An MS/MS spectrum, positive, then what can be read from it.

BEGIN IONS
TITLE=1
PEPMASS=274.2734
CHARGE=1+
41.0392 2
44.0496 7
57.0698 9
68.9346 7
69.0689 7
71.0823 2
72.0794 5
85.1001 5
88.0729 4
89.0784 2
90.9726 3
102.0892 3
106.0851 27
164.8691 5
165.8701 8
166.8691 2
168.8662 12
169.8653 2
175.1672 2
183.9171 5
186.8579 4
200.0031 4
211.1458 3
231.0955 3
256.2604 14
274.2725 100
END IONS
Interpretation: Ion C16H36NO2+, likely [M+H]+ of C16H35NO2; structure open.

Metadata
Organism: Homo sapiens
Instrument: 6545 Q-TOF LC/MS
Study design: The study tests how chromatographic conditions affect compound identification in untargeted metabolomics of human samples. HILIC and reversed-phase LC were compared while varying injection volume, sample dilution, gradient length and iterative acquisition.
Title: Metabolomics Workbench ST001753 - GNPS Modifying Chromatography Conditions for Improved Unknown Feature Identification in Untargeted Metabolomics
